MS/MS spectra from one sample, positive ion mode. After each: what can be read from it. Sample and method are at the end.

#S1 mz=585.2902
> 25 %: 155.080 127.084 252.134 [C12H18N3O3+]
5–25 %: 323.211 [C21H27N2O+] 70.060 169.133 [C9H17N2O+] 84.040 351.204 528.273 129.098 585.289 [C25H41N6O10+ precursor] 431.221 156.082 128.087 101.064 136.055 253.138 157.097 [C7H13N2O2+] 235.094 438.236 189.084 197.128 [C10H17N2O2+] 352.206
≤ 5 %: 421.233 127.050 [C5H7N2O2+] 173.090 338.151 187.069
What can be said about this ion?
Ion C25H41N6O10+, likely [M+H]+ of C25H40N6O10; structure open. Confidence 0.71. It comes off at 2.9 min.
Chance of each structure for C25H40N6O10 [M+H]+: CC(C)C(NC(=O)C1CCCN1C(=O)C1CCCN1C(=O)CN)C(=O)NC(CO)C(=O)NC(CCC(=O)O)C(=O)O (in silico) 18%; something else 82%

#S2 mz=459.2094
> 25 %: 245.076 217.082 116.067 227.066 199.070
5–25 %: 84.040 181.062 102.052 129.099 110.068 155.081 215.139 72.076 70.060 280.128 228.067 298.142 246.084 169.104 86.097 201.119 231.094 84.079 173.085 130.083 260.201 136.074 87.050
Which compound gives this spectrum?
Small ions: 86.097 C5H12N+, 84.079 C5H10N+. No confident formula. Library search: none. It comes off at 3.0 min.

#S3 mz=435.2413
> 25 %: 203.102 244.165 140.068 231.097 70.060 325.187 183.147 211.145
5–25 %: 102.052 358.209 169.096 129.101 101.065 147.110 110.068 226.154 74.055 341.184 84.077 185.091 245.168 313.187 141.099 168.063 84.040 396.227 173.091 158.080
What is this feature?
Probably not a sample metabolite as such: magnesium adduct ion, MgC15H38N3O8Na+. Confidence 0.59. It comes off at 3.1 min.

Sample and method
Organism or sample type: Homo sapiens
Acquired on: maXis
Preparation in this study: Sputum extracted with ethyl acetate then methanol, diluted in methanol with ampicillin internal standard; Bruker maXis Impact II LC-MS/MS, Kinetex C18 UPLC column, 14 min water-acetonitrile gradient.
Extract: ethyl acetate and methanol
Clinical group: cystic fibrosis
Material: sputum
Method: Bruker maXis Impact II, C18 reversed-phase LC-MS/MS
Data set: Longitudinal CF Sputum Samples
